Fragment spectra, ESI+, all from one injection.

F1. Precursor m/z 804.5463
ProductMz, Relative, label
184.074, 100, 
146.982, 23, 
804.544, 17, 
191.128, 8, C9H19O4+
621.495, 8, 
453.225, 7, 
185.076, 6, 
351.226, 6, 
622.492, 6, 
133.088, 5, 
Interpretation: Likely the lipid PC 38:7 (C46H78NO8P, [M+H]+). tR 8.7 min.

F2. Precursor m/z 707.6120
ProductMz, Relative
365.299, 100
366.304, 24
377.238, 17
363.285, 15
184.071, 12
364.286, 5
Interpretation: Composition C42H84NaO6+; not identified further. This scan alone may not settle the call. tR 8.8 min.

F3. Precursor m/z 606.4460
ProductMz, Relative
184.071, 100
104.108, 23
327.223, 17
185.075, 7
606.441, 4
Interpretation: Composition C32H65NO7P+; not identified further. This scan alone may not settle the call. tR 8.9 min.

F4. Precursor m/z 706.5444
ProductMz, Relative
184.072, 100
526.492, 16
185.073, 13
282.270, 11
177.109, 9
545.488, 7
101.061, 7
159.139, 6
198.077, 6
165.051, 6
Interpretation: Low-mass fragments fit 159.139 C9H19O2+, 101.061 C5H9O2+. Ranked ion formulas (unconfirmed): C37H77N3O7P+, score 0.13. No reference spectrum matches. tR 9.2 min.

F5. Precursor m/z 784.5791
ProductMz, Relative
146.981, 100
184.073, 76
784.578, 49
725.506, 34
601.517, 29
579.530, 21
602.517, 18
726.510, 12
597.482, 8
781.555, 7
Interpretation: Composition C44H83NO8P+; not identified further. tR 9.4 min.

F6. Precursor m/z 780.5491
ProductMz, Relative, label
184.072, 100, 
146.981, 34, C2H5NaO4P+
597.480, 15, 
147.104, 8, 
780.554, 7, C42H80NNaO8P+ precursor
598.480, 7, 
601.512, 7, 
721.476, 6, C39H71NaO8P+ (loss of C3H9N)
191.124, 6, 
185.072, 6, 
Interpretation: Ion formula probably C42H80NNaO8P+. tR 9.5 min.

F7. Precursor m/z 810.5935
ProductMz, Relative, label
184.072, 100, 
146.982, 19, 
191.128, 11, C9H19O4+
810.586, 7, 
185.072, 6, 
627.529, 6, 
177.113, 5, 
199.092, 5, 
133.084, 5, 
752.538, 5, 
Interpretation: Likely the lipid PC 38:4 (C46H84NO8P, [M+H]+). tR 9.5 min.

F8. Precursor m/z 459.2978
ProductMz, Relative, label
235.051, 100, C12H12O3P+
347.173, 67, 
291.115, 59, C16H20O3P+
292.119, 24, 
147.122, 13, 
348.183, 12, 
236.044, 9, 
403.286, 8, 
123.039, 7, 
456.350, 6, 
Interpretation: Ion formula probably C28H44O3P+. This ion alone may not settle the call. tR 9.7 min.

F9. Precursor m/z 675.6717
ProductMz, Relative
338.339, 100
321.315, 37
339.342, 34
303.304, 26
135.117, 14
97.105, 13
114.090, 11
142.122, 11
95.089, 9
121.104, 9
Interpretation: Composition C44H87N2O2+; not identified further. This scan alone may not settle the call. tR 9.8 min.

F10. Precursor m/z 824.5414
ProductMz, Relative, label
756.552, 100, 
757.566, 28, 
822.595, 18, 
269.141, 13, C17H19NO2+•
184.069, 10, 
360.314, 9, 
101.055, 9, 
180.108, 9, 
191.122, 8, 
161.058, 8, 
Interpretation: Ion formula probably C45H79NO10P+. This scan alone may not settle the call. tR 9.8 min.

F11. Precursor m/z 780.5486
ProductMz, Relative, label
184.073, 100, 
146.982, 66, C2H5NaO4P+
597.486, 30, 
780.552, 28, C42H80NNaO8P+ precursor
721.484, 24, 
575.501, 20, 
599.499, 16, C37H68NaO4+
598.492, 15, C33H70NNaO4P+
722.476, 13, C38H70NNaO8P+ (loss of C4H10)
133.087, 13, 
Interpretation: Ion formula probably C42H80NNaO8P+. Likely class: Glycerophospholipids. tR 9.9 min.

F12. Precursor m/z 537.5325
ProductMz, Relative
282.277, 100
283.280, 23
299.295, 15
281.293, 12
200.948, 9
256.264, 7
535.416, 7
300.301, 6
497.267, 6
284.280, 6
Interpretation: Ion formula probably C34H69N2O2+. This scan alone may not settle the call. tR 10.2 min.

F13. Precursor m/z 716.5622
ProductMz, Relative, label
264.269, 100, C18H34N+
265.271, 31, 
536.517, 19, 
252.270, 17, 
518.492, 16, C34H64NO2+
520.509, 13, C34H66NO2+
282.278, 12, C18H36NO+
521.511, 11, C38H65+
193.086, 10, C11H13O3+
270.971, 10, 
Interpretation: C40H78NO9+; most likely C40H77NO9 as [M+H]+. No structure assigned. tR 10.3 min.

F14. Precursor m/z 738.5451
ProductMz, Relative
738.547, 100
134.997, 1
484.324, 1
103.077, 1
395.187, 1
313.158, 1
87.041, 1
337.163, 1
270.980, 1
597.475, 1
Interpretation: Ion formula probably C40H77NNaO9+. This ion alone may not settle the call. tR 10.3 min.

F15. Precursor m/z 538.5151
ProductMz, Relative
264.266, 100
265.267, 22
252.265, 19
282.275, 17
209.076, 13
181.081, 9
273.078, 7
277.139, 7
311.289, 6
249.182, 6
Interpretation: Composition C34H68NO3+; not identified further. This scan alone may not settle the call. tR 12.0 min.

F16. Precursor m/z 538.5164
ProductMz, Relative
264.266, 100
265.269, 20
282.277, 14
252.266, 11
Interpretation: Composition C34H68NO3+; not identified further. This scan alone may not settle the call. tR 12.0 min.

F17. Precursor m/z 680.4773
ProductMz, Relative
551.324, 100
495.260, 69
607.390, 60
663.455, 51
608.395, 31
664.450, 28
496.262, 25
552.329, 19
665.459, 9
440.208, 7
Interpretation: Ion formula probably C42H67NO4P+. tR 12.0 min.

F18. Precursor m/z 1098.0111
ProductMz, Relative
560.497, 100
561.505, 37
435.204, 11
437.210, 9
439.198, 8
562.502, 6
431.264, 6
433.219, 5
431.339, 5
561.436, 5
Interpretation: Ion formula probably C68H134N2NaO6+. This ion alone may not settle the call. Much of the strong signal is not assigned to this ion. tR 12.1 min.

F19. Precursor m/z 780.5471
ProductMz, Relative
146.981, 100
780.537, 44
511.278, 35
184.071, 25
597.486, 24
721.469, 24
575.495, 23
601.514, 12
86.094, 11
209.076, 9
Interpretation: Composition C44H79NO8P+; not identified further. tR 13.1 min.

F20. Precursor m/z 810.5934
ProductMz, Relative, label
184.073, 100, 
146.981, 52, 
751.522, 29, 
627.528, 13, 
605.550, 12, C39H73O4+
807.569, 12, 
752.518, 11, 
628.519, 9, 
753.474, 8, 
808.573, 8, 
Interpretation: Likely the lipid PC 38:4 (C46H84NO8P, [M+H]+). tR 13.1 min.

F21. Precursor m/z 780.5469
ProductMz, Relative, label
146.981, 100, C2H5NaO4P+
184.071, 85, 
780.542, 38, 
721.470, 36, 
597.482, 29, 
575.499, 27, C35H68NaO4+
511.270, 20, 
598.484, 17, 
723.482, 14, C38H71NNaO8P+•
722.470, 13, C38H70NNaO8P+ (loss of C4H10)
Interpretation: A weak lead: PC 34:2, C42H80NO8P, [M+Na]+. tR 13.2 min.

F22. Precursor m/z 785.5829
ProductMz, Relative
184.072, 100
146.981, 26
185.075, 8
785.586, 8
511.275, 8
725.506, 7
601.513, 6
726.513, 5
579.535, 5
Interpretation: [M+H]+ of PC 36:3, C44H82NO8P. What was isolated is the M+1 isotope of that ion. tR 13.2 min.

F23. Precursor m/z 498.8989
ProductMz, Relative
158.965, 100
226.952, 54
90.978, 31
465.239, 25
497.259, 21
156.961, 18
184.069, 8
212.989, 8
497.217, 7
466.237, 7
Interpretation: Likely salt cluster ion: C7H3O10F6Na6+. tR 13.2 min.

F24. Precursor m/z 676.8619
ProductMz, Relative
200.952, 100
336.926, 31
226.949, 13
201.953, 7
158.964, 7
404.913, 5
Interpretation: Reads as inorganic or metal-containing ion. tR 13.2 min.

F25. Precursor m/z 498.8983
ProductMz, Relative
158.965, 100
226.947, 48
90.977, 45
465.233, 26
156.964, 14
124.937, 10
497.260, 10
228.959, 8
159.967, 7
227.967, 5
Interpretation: Likely salt cluster ion: C7H3O10F6Na6+. tR 13.3 min.

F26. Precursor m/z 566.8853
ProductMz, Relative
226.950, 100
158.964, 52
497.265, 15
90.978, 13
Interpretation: Reads as inorganic or metal-containing ion. tR 13.3 min.

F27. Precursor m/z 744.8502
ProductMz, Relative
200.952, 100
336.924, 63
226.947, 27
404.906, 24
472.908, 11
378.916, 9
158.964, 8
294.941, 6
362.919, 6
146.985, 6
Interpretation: Likely salt cluster ion: C8H13O22PNa11+. tR 13.3 min.

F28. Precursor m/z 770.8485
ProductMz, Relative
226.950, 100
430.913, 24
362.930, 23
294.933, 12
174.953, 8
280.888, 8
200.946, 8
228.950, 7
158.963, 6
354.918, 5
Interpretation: Likely salt cluster ion: C11H7O18F6Na10+. This scan alone may not settle the call. tR 13.3 min.

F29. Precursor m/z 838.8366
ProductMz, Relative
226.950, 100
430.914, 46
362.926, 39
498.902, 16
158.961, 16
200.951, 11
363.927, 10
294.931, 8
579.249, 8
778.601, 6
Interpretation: Likely salt cluster ion: C12H12O24Na13+. tR 13.3 min.

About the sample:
Source: Mus musculus
Instrument: maXis 4G
Material: colon
Extract: methanol-water (7:3)
Treatment: vehicle
Study: Bile acids gavage experiment
